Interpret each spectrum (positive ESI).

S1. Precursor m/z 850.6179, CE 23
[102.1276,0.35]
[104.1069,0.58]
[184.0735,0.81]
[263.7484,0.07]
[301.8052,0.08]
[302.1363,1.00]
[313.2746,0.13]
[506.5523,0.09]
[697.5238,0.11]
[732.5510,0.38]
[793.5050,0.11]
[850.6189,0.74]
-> No formula scored well. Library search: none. Retention time: 383 s.

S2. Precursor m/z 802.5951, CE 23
[184.0733,1.00] [C5H15NO4P+]
[219.1743,0.16] [C15H23O+]
[220.1776,0.07]
[784.5861,0.02]
[802.5944,0.50] [C44H85NO9P+ (precursor)]
-> Probably PC 36:2;O, C44H84NO9P, as [M+H]+. Retention time: 391 s.

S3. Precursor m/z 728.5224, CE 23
[184.0732,1.00] [C5H15NO4P+]
[710.5471,0.02]
[728.5211,0.19] [C40H75NO8P+ (precursor)]
-> C40H75NO8P+; most likely C40H74NO8P as [M+H]+. No structure assigned. Class: Glycerophospholipids. Retention time: 390 s.

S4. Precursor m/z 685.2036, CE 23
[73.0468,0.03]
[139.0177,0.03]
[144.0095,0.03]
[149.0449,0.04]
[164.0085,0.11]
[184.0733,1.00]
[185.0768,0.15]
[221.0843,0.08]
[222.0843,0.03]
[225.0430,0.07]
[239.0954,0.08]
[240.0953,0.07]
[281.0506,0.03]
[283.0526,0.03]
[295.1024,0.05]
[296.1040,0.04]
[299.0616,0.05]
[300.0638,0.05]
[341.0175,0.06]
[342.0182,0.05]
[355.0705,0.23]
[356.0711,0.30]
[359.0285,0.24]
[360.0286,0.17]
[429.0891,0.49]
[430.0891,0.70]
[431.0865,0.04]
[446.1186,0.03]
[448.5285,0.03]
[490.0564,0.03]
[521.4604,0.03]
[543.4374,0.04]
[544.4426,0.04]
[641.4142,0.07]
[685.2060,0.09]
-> Reads as siloxane background ion. This scan alone may not settle the call. Retention time: 393 s.

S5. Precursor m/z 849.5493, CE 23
[103.9301,0.05]
[104.1070,0.10]
[116.0158,0.04]
[153.9684,0.05]
[184.0733,0.19] [C9H12O4+•]
[263.8559,0.05]
[286.1411,0.07]
[361.4203,0.05]
[393.0178,0.06]
[518.0718,0.05]
[526.8784,0.05]
[589.5188,1.00] [C38H69O4+]
[590.5208,0.07]
[637.9664,0.05]
[781.4948,0.08]
-> Tentatively the lipid PI 35:2 (C44H81O13P, [M+H]+). This scan alone may not settle the call. Retention time: 391 s.

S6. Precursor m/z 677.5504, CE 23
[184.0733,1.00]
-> Tentatively the lipid SM 32:1;O2 (C37H75N2O6P, [M+H]+). The selected precursor is its M+2 isotope peak. Retention time: 385 s.

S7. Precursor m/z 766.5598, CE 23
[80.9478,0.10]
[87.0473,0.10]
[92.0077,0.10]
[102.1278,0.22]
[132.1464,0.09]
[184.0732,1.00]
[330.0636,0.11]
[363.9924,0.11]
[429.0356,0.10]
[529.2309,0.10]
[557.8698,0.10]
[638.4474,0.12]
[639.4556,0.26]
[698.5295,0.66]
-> Ion formula probably C40H81NO10P+. This scan alone may not settle the call. Retention time: 384 s.

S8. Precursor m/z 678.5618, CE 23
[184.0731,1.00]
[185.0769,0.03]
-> Probably SM 32:0;O2, C37H77N2O6P, as [M+H]+. The selected precursor is its M+1 isotope peak. The spectrum may be mixed. Retention time: 393 s.

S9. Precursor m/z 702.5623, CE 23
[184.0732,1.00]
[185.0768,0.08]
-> Probably SM 34:2;O2, C39H77N2O6P, as [M+H]+. The selected precursor is its M+1 isotope peak. The spectrum may be mixed. Retention time: 387 s.

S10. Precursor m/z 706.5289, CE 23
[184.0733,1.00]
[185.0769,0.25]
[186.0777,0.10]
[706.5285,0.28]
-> Probably PC 30:1, C38H74NO8P, as [M+H]+. The selected precursor is its M+2 isotope peak. Retention time: 393 s.

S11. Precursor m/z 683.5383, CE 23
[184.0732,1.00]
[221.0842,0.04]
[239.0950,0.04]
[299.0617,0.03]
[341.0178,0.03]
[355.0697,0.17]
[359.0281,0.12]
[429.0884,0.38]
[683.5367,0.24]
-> Reads as siloxane background ion. The spectrum may be mixed. Retention time: 387 s.

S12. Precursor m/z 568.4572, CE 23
[104.8795,0.01]
[123.1168,0.03] [C9H15+]
[311.2957,0.02]
[368.3524,0.30] [C23H46NO2+]
[488.7813,0.01]
[568.4570,1.00] [C33H62NO6+ (precursor)]
-> C33H62NO6+; most likely C33H61NO6 as [M+H]+. No structure assigned. Retention time: 392 s.
Ranked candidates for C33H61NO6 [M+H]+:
  CCCCCCCCCCCCCCCCCC(=O)OCCN1C(C)(C)CC(OC(=O)CCC(=O)O)CC1(C)C (in silico): 21%
  not listed: 79%

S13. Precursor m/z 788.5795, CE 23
[184.0733,1.00] [C5H15NO4P+]
[488.9759,0.02]
[506.0467,0.02]
[560.1849,0.02]
[603.5345,0.03]
[659.4390,0.02]
[788.5803,0.43] [C43H83NO9P+ (precursor)]
-> Ion formula probably C43H83NO9P+. Retention time: 383 s.

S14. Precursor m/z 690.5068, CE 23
[184.0733,1.00] [C5H15NO4P+]
[690.5064,0.16] [C37H73NO8P+ (precursor)]
-> C37H73NO8P+; most likely C37H72NO8P as [M+H]+. No structure assigned. Class: Glycerophospholipids. Retention time: 391 s.

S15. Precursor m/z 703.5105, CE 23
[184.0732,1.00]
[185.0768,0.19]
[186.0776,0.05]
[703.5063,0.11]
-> [M+H]+ of PC 30:2, C38H72NO8P. The selected precursor is its M+1 isotope peak. Retention time: 388 s.

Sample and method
Organism or sample type: Homo sapiens
Mass spectrometer: Thermo Orbitrap Exploris 240
Material: cultured fibroblast cells
Time: 24 hours post infection
Treatment: mock infection
Strain: HFF-hTERT fibroblasts
Run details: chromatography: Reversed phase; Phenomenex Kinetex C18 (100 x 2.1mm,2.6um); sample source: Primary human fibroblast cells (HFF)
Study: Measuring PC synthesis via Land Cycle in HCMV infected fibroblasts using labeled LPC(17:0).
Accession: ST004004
